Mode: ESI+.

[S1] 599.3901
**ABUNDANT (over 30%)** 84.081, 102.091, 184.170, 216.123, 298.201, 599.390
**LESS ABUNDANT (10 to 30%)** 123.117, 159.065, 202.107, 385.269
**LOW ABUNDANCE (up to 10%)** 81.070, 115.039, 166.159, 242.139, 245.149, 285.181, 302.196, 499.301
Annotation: Formula candidates: C31H55N2O9+ (score 0.67, explains 97%). Assuming C31H55N2O9+: peaks explained: 499.301 C25H43N2O8+, 385.269 C20H37N2O5+, 302.196 C15H28NO5+, 298.201 C16H28NO4+, 285.181 C14H25N2O4+, 245.149 C11H21N2O4+, 242.139 C12H20NO4+, 216.123 C10H18NO4+, 202.107 C9H16NO4+, 184.170 C11H22NO+, 166.159 C11H20N+, 159.065 C7H11O4+, 123.117 C9H15+, 115.039 C5H7O3+, 102.091 C5H12NO+, 84.081 C5H10N+, 81.070 C6H9+. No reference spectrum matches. RT 173 s.

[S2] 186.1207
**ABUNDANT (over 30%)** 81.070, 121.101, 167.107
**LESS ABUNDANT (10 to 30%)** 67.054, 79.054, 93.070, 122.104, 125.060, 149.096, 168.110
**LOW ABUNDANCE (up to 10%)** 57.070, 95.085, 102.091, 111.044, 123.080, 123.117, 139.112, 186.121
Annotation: C10H17O3+; most likely C10H16O3 as [M+H]+. No structure assigned. What was isolated is the M+1 isotope of that ion. RT 176 s.

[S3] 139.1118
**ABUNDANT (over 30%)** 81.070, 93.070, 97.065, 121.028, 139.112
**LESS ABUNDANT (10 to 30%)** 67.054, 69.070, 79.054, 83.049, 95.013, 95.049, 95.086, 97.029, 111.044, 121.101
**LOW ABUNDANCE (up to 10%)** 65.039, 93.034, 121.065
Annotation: C9H15O+; most likely C9H14O as [M+H]+. No structure assigned. RT 178 s.
Annotated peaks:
- 139.112 C9H15O+ precursor
- 121.101 C9H13+ (H2O lost)
- 97.065 C6H9O+ (C3H6 lost)
- 95.086 C7H11+ (C2H4O lost)
- 95.049 C6H7O+ (C3H8 lost)
- 93.070 C7H9+ (C2H6O lost)
- 83.049 C5H7O+ (C4H8 lost)
- 81.070 C6H9+ (C3H6O lost)
- 79.054 C6H7+ (C3H8O lost)
- 69.070 C5H9+ (C4H6O lost)
- 67.054 C5H7+ (C4H8O lost)
- 65.039 C5H5+ (C4H10O lost)

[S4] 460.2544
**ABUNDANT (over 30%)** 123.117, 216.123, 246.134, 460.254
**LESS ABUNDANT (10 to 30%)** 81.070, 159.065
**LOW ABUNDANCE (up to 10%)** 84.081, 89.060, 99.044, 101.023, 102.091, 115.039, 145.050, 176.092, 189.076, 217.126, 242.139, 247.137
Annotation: Best ion formula, uncertain: C22H38NO9+. RT 179 s.
Annotated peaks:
- 460.254 C22H38NO9+ precursor
- 246.134 C11H20NO5+
- 242.139 C12H20NO4+
- 216.123 C10H18NO4+
- 189.076 C8H13O5+
- 176.092 C7H14NO4+
- 159.065 C7H11O4+
- 145.050 C6H9O4+
- 123.117 C9H15+
- 115.039 C5H7O3+
- 102.091 C5H12NO+
- 101.023 C4H5O3+
- 99.044 C5H7O2+
- 84.081 C5H10N+
- 81.070 C6H9+

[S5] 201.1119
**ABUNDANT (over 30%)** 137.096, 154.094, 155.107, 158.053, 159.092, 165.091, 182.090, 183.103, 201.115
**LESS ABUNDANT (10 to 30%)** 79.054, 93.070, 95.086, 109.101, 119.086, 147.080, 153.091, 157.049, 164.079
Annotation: C10H17O4+; most likely C10H16O4 as [M+H]+. No structure assigned. RT 187 s.
Annotated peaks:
- 165.091 C10H13O2+ (2 H2O lost)
- 157.049 C7H9O4+ (C3H8 lost)
- 155.107 C9H15O2+ (CH2O2 lost)
- 153.091 C9H13O2+ (CH4O2 lost)
- 147.080 C10H11O+ (3 H2O lost)
- 137.096 C9H13O+ (CH2O2 + H2O lost)
- 119.086 C9H11+ (CH6O4 lost)
- 109.101 C8H13+ (C2H4O4 lost)
- 95.086 C7H11+
- 93.070 C7H9+
- 79.054 C6H7+

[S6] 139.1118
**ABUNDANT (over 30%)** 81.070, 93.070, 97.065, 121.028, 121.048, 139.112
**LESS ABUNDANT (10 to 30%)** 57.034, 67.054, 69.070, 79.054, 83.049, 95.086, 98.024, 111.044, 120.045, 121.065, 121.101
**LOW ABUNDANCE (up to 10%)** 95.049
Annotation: C9H15O+; most likely C9H14O as [M+H]+. No structure assigned. RT 189 s.
Annotated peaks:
- 139.112 C9H15O+ precursor
- 121.101 C9H13+ (H2O lost)
- 97.065 C6H9O+ (C3H6 lost)
- 95.086 C7H11+ (C2H4O lost)
- 95.049 C6H7O+ (C3H8 lost)
- 93.070 C7H9+ (C2H6O lost)
- 83.049 C5H7O+ (C4H8 lost)
- 81.070 C6H9+ (C3H6O lost)
- 79.054 C6H7+ (C3H8O lost)
- 69.070 C5H9+ (C4H6O lost)
- 67.054 C5H7+ (C4H8O lost)
- 57.034 C3H5O+ (C6H10 lost)

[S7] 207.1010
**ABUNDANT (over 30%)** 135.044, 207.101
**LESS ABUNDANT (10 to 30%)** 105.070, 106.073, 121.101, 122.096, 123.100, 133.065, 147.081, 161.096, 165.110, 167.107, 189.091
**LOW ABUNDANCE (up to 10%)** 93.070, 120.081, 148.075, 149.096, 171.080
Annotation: Neutral losses: H2O to 189.091, CH2O2 to 161.096, C2H4O2 to 147.081, C3H2O3 to 121.101. Formula candidates: C12H15O3+ (score 0.81, explains 72%). Assuming C12H15O3+: fragment formulas: 189.091 C12H13O2+, 171.080 C12H11O+, 161.096 C11H13O+, 149.096 C10H13O+, 147.081 C10H11O+, 135.044 C8H7O2+, 133.065 C9H9O+, 121.101 C9H13+, 105.070 C8H9+, 93.070 C7H9+. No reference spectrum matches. RT 190 s.

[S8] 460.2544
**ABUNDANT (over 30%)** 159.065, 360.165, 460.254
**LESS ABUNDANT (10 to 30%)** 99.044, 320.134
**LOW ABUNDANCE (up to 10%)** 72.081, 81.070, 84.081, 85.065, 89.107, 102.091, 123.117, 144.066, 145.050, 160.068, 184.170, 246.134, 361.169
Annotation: C22H38NO9+; most likely C22H37NO9 as [M+H]+. No structure assigned. RT 190 s.
Annotated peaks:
- 460.254 C22H38NO9+ precursor
- 360.165 C16H26NO8+
- 320.134 C13H22NO8+
- 246.134 C11H20NO5+
- 184.170 C11H22NO+
- 159.065 C7H11O4+
- 145.050 C6H9O4+
- 144.066 C6H10NO3+
- 123.117 C9H15+
- 102.091 C5H12NO+
- 99.044 C5H7O2+
- 85.065 C5H9O+
- 84.081 C5H10N+
- 81.070 C6H9+
- 72.081 C4H10N+
Possible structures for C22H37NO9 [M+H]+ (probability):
- 0.18 COC(=O)CCC(=O)OCCOC(=O)CCC(=O)OCCN1C(C)(C)CC(O)CC1(C)C (in silico)
- 0.82 none of these

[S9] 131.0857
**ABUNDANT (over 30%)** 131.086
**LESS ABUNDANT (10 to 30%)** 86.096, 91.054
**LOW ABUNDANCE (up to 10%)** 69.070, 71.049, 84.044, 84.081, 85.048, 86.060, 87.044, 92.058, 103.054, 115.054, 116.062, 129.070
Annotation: Neutral losses: C2H4 to 103.054. Fragments with one fitting formula: 129.070 C10H9+, 103.054 C8H7+, 91.054 C7H7+. Commonly read as 91.054 (benzyl or tropylium), though other structures fit. No formula scored well. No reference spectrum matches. RT 198 s.

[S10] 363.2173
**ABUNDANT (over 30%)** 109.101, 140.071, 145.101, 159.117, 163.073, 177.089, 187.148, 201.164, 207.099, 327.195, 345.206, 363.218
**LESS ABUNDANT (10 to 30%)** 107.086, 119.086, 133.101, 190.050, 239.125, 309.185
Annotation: Neutral losses: H2O to 345.206, 2 H2O to 327.195, 3 H2O to 309.185, C6H10O5 to 201.164. Fragments with one fitting formula: 159.117 C12H15+, 145.101 C11H13+, 140.071 C7H10NO2+, 133.101 C10H13+, 119.086 C9H11+, 109.101 C8H13+, 107.086 C8H11+. No formula scored well. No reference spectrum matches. RT 207 s.

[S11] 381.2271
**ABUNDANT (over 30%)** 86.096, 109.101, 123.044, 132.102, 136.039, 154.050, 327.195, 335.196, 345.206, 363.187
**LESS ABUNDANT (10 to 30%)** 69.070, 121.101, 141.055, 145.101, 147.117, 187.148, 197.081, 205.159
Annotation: Neutral losses: 2 H2O to 345.206, 3 H2O to 327.195. Fragments with one fitting formula: 154.050 C7H8NO3+, 147.117 C11H15+, 145.101 C11H13+, 141.055 C7H9O3+, 132.102 C6H14NO2+, 123.044 C7H7O2+, 121.101 C9H13+, 109.101 C8H13+, 86.096 C5H12N+, 69.070 C5H9+. Commonly read as 86.096 (leucine or isoleucine immonium), though other structures fit. No formula scored well. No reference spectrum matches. RT 207 s.

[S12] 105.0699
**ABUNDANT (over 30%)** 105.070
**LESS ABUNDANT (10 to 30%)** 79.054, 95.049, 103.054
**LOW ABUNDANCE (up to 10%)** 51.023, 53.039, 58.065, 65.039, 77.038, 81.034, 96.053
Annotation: The ion is C8H9+. RT 212 s.

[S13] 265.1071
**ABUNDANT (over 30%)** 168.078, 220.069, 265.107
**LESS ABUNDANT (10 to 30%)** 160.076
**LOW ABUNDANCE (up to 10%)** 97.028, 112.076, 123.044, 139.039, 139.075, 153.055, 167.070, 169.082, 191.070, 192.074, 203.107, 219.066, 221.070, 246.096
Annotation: C14H17O5+; most likely C14H16O5 as [M+H]+. No structure assigned. RT 214 s.
Annotated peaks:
- 265.107 C14H17O5+ precursor
- 219.066 C12H11O4+ (C2H6O lost)
- 203.107 C13H15O2+ (CH2O3 lost)
- 191.070 C11H11O3+ (C3H6O2 lost)
- 168.078 C9H12O3+•
- 167.070 C9H11O3+ (C5H6O2 lost)
- 139.075 C8H11O2+
- 139.039 C7H7O3+
- 97.028 C5H5O2+
Possible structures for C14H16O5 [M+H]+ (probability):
- 0.49 COc1cc(C(C)C2OC(=O)C=C2C)oc(=O)c1C
- 0.51 none of these

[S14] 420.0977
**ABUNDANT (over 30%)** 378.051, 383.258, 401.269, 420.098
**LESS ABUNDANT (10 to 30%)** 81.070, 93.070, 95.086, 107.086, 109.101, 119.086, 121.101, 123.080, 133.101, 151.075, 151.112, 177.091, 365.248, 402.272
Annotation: Likely iron adduct ion: FeC18H24N2O6+. A better scan would help confirm this. RT 215 s.

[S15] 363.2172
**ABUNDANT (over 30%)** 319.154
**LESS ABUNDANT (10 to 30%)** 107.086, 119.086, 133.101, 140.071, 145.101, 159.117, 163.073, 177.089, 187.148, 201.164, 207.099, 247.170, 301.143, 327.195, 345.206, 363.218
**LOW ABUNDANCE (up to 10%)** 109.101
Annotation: C21H31O5+; most likely C21H30O5 as [M+H]+. No structure assigned. RT 223 s.
Annotated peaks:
- 363.218 C21H31O5+ precursor
- 345.206 C21H29O4+ (H2O lost)
- 327.195 C21H27O3+ (2 H2O lost)
- 319.154 C18H23O5+ (C3H8 lost)
- 301.143 C18H21O4+ (C3H10O lost)
- 247.170 C16H23O2+
- 201.164 C15H21+
- 187.148 C14H19+
- 159.117 C12H15+
- 145.101 C11H13+
- 133.101 C10H13+
- 119.086 C9H11+
- 109.101 C8H13+
- 107.086 C8H11+

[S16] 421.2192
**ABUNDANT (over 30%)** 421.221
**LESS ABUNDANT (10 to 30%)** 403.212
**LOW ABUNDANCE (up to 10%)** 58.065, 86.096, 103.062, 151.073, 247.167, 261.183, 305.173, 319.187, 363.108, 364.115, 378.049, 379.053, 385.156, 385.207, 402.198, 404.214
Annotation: Fragments with one fitting formula: 86.096 C5H12N+, 58.065 C3H8N+. No formula scored well. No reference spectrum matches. RT 223 s.

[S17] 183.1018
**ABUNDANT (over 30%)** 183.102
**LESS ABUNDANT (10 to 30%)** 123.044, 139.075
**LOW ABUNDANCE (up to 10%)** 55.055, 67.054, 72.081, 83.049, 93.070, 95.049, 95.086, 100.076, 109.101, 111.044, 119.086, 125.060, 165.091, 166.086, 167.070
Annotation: C10H15O3+; most likely C10H14O3 as [M+H]+. No structure assigned. RT 224 s.
Annotated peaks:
- 183.102 C10H15O3+ precursor
- 167.070 C9H11O3+ (CH4 lost)
- 165.091 C10H13O2+ (H2O lost)
- 139.075 C8H11O2+ (C2H4O lost)
- 125.060 C7H9O2+ (C3H6O lost)
- 123.044 C7H7O2+ (C3H8O lost)
- 119.086 C9H11+ (CH2O2 + H2O lost)
- 111.044 C6H7O2+ (C4H8O lost)
- 109.101 C8H13+ (C2H2O3 lost)
- 95.086 C7H11+ (C3H4O3 lost)
- 95.049 C6H7O+ (C4H8O2 lost)
- 93.070 C7H9+ (C3H6O3 lost)
- 83.049 C5H7O+
- 67.054 C5H7+
- 55.055 C4H7+

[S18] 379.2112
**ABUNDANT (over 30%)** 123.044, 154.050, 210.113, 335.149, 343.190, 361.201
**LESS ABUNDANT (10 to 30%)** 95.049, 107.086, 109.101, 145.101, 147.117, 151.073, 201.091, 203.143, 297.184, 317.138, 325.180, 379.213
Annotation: C21H31O6+; most likely C21H30O6 as [M+H]+. No structure assigned. RT 225 s.
Annotated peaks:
- 379.213 C21H31O6+ precursor
- 361.201 C21H29O5+ (H2O lost)
- 343.190 C21H27O4+ (2 H2O lost)
- 335.149 C18H23O6+ (C3H8 lost)
- 325.180 C21H25O3+ (3 H2O lost)
- 317.138 C18H21O5+ (C3H10O lost)
- 297.184 C20H25O2+ (CH6O4 lost)
- 203.143 C14H19O+
- 201.091 C13H13O2+
- 147.117 C11H15+
- 145.101 C11H13+
- 123.044 C7H7O2+
- 109.101 C8H13+
- 107.086 C8H11+
- 95.049 C6H7O+

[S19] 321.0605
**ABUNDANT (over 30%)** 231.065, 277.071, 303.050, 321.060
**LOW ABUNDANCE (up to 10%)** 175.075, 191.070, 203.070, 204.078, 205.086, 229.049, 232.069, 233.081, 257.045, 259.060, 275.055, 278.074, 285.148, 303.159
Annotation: Tentatively alternarian acid, COc1cc(O)c(C(=O)O)c(-c2c(C)cc(C(=O)O)oc2=O)c1 or a related isomer (C15H12O8, [M+H]+). RT 226 s.
Annotated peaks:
- 321.060 C15H13O8+ precursor
- 303.050 C15H11O7+ (H2O lost)
- 277.071 C14H13O6+ (CO2 lost)
- 275.055 C14H11O6+ (CH2O2 lost)
- 257.045 C14H9O5+ (CH2O2 + H2O lost)
- 233.081 C13H13O4+ (C2O4 lost)
- 231.065 C13H11O4+ (C2H2O4 lost)
- 229.049 C13H9O4+ (C2H4O4 lost)
- 205.086 C12H13O3+
- 203.070 C12H11O3+
- 175.075 C11H11O2+
Possible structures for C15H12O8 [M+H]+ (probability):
- 0.10 alternarian acid, COc1cc(O)c(C(=O)O)c(-c2c(C)cc(C(=O)O)oc2=O)c1
- 0.05 Alternatain B, COc1cc(O)c(C(=O)O)c(-c2cc(=O)oc(C(=O)O)c2C)c1
- 0.85 none of these

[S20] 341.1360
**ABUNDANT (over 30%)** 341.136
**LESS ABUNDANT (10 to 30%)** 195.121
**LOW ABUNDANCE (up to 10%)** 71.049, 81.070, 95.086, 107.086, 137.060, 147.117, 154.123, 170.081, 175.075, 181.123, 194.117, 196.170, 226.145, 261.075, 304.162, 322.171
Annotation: Fragments with one fitting formula: 170.081 C8H12NO3+, 154.123 C9H16NO+, 147.117 C11H15+, 137.060 C8H9O2+, 107.086 C8H11+, 95.086 C7H11+, 81.070 C6H9+, 71.049 C4H7O+. No formula scored well. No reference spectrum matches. RT 228 s.

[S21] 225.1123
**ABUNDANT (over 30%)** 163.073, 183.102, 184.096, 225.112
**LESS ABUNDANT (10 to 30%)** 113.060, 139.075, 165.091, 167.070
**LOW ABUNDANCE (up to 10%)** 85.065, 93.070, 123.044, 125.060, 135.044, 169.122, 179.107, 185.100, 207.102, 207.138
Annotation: C12H17O4+; most likely C12H16O4 as [M+H]+. No structure assigned. RT 230 s.

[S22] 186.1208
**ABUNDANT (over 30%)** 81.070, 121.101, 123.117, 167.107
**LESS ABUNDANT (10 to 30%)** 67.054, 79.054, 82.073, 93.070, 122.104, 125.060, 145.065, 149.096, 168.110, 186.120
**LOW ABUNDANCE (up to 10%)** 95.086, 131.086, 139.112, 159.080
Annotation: C10H17O3+; most likely C10H16O3 as [M+H]+. No structure assigned. What was isolated is the M+1 isotope of that ion. RT 231 s.

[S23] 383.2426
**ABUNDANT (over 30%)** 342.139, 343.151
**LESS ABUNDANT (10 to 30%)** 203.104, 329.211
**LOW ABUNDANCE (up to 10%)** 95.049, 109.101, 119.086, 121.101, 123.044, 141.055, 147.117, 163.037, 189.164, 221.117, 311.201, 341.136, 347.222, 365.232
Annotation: C21H35O6+; most likely C21H34O6 as [M+H]+. No structure assigned. Much of the strong signal is not assigned to this ion. RT 231 s.

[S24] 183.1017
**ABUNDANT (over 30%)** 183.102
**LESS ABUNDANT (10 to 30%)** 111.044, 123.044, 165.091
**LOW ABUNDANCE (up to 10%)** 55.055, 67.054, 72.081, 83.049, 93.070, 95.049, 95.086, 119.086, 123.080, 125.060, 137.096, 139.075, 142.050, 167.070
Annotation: C10H15O3+; most likely C10H14O3 as [M+H]+. No structure assigned. RT 234 s.
Annotated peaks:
- 183.102 C10H15O3+ precursor
- 167.070 C9H11O3+ (CH4 lost)
- 165.091 C10H13O2+ (H2O lost)
- 139.075 C8H11O2+ (C2H4O lost)
- 137.096 C9H13O+ (CH2O2 lost)
- 125.060 C7H9O2+ (C3H6O lost)
- 123.080 C8H11O+ (C2H4O2 lost)
- 123.044 C7H7O2+ (C3H8O lost)
- 119.086 C9H11+ (CH2O2 + H2O lost)
- 111.044 C6H7O2+ (C4H8O lost)
- 95.086 C7H11+ (C3H4O3 lost)
- 95.049 C6H7O+ (C4H8O2 lost)
- 93.070 C7H9+ (C3H6O3 lost)
- 83.049 C5H7O+
- 67.054 C5H7+
- 55.055 C4H7+

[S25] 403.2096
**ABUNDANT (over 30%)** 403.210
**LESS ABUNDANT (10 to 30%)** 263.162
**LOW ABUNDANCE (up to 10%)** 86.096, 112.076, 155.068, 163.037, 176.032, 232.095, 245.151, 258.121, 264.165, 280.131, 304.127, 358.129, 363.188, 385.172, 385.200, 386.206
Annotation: C21H32NaO6+; most likely C21H32O6 as [M+Na]+. No structure assigned. RT 234 s.
Annotated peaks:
- 403.210 C21H32NaO6+ precursor
- 385.200 C21H30NaO5+ (H2O lost)
- 263.162 C14H24NaO3+
- 245.151 C14H22NaO2+
- 163.037 C7H8NaO3+
- 155.068 C6H12NaO3+

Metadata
Acquired on: Q Exactive
Run type: pooled QC
Method: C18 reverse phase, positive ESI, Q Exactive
Project: Chemical and Genetic Fungal Diversity
Keywords: LCMS, ALTERNARIA
